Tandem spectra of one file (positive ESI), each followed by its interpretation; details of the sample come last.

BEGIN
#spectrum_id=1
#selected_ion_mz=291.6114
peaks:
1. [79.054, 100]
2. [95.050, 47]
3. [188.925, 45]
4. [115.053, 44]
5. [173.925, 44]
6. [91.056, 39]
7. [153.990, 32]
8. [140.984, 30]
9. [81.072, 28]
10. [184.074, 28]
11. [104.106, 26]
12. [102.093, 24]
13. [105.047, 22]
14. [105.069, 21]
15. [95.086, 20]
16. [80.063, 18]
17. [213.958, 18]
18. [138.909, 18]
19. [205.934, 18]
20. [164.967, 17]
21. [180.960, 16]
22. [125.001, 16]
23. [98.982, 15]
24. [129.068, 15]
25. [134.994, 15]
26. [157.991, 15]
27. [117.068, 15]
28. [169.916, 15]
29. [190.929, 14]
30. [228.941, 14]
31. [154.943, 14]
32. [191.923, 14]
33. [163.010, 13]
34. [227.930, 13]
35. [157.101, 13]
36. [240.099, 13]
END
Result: By mass alone: 79.054 C6H7+. Formula: undetermined. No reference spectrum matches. Observed at 2.9 min.

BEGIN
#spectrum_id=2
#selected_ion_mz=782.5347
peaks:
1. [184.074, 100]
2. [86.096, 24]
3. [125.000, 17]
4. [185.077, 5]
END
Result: Tentative composition C43H77NO9P+. Observed at 4.3 min.
Peak formulas, by exact mass: 86.096 C5H12N+

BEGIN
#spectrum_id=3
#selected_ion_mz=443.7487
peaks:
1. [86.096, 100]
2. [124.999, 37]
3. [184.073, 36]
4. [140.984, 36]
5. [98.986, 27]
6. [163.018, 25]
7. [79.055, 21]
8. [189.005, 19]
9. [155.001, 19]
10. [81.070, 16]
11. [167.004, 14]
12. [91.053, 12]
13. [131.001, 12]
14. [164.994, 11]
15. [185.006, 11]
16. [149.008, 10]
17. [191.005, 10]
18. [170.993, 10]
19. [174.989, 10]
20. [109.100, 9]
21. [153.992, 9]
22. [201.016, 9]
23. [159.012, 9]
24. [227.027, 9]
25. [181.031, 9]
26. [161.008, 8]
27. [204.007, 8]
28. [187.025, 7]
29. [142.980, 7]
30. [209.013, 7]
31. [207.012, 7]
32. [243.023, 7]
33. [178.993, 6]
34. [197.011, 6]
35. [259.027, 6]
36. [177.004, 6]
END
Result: By mass alone: 86.096 C5H12N+, 81.070 C6H9+, 79.055 C6H7+. Formula: undetermined. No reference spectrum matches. Observed at 5.3 min.

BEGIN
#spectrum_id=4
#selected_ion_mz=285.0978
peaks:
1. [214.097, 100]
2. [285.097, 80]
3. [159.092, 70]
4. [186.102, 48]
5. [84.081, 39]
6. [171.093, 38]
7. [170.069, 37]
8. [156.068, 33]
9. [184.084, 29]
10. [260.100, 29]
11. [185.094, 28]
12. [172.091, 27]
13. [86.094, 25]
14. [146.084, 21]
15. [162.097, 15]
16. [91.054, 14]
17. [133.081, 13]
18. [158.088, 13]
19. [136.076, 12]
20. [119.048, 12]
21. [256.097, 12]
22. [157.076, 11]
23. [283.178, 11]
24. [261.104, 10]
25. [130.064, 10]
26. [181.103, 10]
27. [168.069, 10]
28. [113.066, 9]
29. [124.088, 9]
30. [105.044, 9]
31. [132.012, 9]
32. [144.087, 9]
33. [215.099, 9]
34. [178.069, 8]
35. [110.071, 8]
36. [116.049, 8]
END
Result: By mass alone: 159.092 C10H11N2+, 157.076 C10H9N2+, 136.076 C8H10NO+, 130.064 C9H8N+, 116.049 C8H6N+, 110.071 C5H8N3+, 91.054 C7H7+, 84.081 C5H10N+. Possible markers: 159.092 (tryptophan immonium), 84.081 (lysine or pipecolate immonium). Candidate ion formulas, none certain: C14H13N4O3+ 0.22. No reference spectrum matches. Observed at 2.2 min.

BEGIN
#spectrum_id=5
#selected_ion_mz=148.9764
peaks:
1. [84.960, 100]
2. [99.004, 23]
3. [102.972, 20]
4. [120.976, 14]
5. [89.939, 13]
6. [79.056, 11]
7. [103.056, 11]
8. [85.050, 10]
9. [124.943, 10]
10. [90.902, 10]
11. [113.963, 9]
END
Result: Reads as inorganic or metal-containing ion. A better scan would help confirm this. Observed at 0.9 min.

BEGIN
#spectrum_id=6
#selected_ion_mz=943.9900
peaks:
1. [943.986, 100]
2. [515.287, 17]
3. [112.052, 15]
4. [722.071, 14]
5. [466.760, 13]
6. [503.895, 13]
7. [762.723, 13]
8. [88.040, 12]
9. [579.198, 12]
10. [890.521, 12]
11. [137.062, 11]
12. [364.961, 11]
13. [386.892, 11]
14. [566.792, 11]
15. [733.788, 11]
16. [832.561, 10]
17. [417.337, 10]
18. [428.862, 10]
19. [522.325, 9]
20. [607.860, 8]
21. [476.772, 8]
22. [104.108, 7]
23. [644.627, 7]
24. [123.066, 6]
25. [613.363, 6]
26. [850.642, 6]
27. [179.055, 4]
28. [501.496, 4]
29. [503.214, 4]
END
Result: By mass alone: 104.108 C5H14NO+, 88.040 C3H6NO2+. Possible markers: 104.108 (choline). Formula: undetermined. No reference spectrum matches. Observed at 1.3 min.

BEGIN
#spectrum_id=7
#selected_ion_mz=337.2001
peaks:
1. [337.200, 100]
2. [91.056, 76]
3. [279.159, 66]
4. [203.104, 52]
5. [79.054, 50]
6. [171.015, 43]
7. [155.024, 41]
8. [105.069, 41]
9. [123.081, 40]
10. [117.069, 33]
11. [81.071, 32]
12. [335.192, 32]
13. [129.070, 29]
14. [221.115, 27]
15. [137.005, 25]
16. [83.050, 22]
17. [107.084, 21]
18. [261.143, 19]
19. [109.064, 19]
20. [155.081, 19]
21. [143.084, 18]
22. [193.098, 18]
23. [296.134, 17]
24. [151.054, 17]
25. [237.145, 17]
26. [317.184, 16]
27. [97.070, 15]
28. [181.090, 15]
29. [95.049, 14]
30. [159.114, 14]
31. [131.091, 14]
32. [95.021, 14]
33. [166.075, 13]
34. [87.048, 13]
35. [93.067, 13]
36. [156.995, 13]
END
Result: By mass alone: 129.070 C10H9+, 123.081 C8H11O+, 117.069 C9H9+, 105.069 C8H9+, 83.050 C5H7O+, 79.054 C6H7+. Formula: undetermined. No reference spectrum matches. Observed at 2.5 min.

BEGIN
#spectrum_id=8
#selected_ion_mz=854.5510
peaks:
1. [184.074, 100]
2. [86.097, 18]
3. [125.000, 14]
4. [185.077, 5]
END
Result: Tentatively the lipid PC 38:6;O3 (C46H80NO11P, [M+H]+). Observed at 3.6 min.
Peak formulas, by exact mass: 86.097 C5H12N+

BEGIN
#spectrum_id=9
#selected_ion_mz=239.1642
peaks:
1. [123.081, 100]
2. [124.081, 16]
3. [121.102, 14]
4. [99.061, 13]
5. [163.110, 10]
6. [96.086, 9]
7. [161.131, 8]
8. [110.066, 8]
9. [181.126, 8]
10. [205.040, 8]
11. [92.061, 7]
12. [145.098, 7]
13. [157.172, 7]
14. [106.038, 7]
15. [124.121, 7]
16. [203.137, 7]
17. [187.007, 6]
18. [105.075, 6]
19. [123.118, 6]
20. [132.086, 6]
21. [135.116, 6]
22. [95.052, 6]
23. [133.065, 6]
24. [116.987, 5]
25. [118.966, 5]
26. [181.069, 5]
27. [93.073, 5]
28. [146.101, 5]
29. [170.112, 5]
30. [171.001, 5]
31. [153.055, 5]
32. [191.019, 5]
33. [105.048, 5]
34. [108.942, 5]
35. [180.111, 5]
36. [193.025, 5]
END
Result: Tentative composition C14H23O3+. A better scan would help confirm this. Observed at 2.5 min.

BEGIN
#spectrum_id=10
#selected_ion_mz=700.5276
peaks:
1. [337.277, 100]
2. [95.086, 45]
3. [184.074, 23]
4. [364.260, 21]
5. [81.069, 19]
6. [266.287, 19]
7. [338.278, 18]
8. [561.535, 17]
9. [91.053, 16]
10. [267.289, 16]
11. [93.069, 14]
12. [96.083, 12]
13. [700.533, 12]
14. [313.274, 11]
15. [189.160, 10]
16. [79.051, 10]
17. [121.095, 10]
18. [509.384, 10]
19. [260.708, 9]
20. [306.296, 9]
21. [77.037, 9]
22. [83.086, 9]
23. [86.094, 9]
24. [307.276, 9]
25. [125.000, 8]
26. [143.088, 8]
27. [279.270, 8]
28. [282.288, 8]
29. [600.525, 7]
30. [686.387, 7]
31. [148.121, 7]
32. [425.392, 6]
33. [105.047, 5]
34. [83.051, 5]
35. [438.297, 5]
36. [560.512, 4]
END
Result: C39H75NO7P+; most likely C39H74NO7P as [M+H]+. No structure assigned. Observed at 6.3 min.
Peak formulas, by exact mass: 700.533 C39H75NO7P+ (precursor) | 438.297 C21H45NO6P+ | 364.260 C18H39NO4P+ | 337.277 C24H35N+• | 313.274 C19H37O3+ | 95.086 C7H11+ | 93.069 C7H9+ | 83.086 C6H11+ | 81.069 C6H9+

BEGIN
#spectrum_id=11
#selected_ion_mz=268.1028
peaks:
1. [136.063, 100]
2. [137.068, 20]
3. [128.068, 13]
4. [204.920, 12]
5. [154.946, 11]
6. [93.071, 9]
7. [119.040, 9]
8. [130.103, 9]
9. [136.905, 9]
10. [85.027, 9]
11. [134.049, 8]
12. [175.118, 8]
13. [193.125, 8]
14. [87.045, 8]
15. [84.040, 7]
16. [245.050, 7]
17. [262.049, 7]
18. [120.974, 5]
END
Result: C10H14N5O4+; most likely C10H13N5O4 as [M+H]+. No structure assigned. A better scan would help confirm this. Observed at 1.2 min.
Chance of each structure for C10H13N5O4 [M+H]+: Adenosine, Nc1ncnc2c1ncn2C1OC(CO)C(O)C1O (0.16) | other (0.84)
Peak formulas, by exact mass: 136.063 C7H8N2O+• | 87.045 C4H7O2+ (loss of C6H7N5O2)

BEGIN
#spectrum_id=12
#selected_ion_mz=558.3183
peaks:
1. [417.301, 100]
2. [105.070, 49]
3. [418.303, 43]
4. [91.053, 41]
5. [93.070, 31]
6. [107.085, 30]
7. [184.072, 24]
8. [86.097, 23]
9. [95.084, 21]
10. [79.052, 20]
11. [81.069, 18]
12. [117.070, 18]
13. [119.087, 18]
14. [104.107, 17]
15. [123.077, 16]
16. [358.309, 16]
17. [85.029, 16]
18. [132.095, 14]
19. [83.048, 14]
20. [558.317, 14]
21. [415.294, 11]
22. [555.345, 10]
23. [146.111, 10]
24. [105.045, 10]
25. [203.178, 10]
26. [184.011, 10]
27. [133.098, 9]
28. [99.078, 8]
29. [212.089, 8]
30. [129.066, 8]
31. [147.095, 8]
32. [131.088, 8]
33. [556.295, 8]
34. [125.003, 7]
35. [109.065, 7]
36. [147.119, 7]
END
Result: Tentative composition C28H49NO8P+. Observed at 3.2 min.
Peak formulas, by exact mass: 558.317 C28H49NO8P+ (precursor) | 417.301 C26H41O4+ (loss of C2H8NO4P) | 358.309 C24H40NO+ | 117.070 C9H9+ | 109.065 C7H9O+ | 107.085 C8H11+ | 105.070 C8H9+ | 104.107 C5H14NO+ | 93.070 C7H9+ | 86.097 C5H12N+ | 85.029 C4H5O2+

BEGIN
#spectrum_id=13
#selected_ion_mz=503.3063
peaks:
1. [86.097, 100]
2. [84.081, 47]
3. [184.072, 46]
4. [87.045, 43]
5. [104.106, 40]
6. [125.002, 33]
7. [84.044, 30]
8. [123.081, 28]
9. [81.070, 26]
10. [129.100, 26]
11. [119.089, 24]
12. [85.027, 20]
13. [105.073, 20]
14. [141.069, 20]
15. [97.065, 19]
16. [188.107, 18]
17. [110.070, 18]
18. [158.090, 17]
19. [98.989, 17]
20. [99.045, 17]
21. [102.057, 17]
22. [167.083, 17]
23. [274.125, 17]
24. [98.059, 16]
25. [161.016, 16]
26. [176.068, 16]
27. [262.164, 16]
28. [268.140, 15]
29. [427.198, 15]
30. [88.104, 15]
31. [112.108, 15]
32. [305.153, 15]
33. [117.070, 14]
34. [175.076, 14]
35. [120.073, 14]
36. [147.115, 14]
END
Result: By mass alone: 123.081 C8H11O+, 117.070 C9H9+, 86.097 C5H12N+, 84.081 C5H10N+, 84.044 C4H6NO+, 81.070 C6H9+. Possible markers: 84.081 (lysine or pipecolate immonium), 84.044 (glutamate or glutamine fragment). Formula: undetermined. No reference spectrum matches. Observed at 2.3 min.

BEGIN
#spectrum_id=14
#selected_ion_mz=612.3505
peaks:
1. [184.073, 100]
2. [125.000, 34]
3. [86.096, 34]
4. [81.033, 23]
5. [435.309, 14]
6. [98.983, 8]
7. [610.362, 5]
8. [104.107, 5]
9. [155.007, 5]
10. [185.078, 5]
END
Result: By mass alone: 104.107 C5H14NO+, 86.096 C5H12N+. Formula: undetermined. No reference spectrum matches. Observed at 2.9 min.

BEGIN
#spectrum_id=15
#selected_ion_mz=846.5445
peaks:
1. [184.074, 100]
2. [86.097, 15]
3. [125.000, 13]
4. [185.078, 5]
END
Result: Tentatively the lipid PC 36:4;O4 (C44H80NO12P, [M+H]+). Observed at 3.7 min.
Peak formulas, by exact mass: 86.097 C5H12N+

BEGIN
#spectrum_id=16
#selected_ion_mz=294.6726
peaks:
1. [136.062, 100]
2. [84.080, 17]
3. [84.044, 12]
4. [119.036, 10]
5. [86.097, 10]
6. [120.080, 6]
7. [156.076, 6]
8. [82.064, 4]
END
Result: By mass alone: 84.080 C5H10N+, 84.044 C4H6NO+. Possible markers: 84.080 (lysine or pipecolate immonium). Formula: undetermined. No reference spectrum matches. Observed at 2.2 min.

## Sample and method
Organism: Mus musculus
Acquired on: maXis
Sample metadata: material: heart tissue; health: uninfected control
Project: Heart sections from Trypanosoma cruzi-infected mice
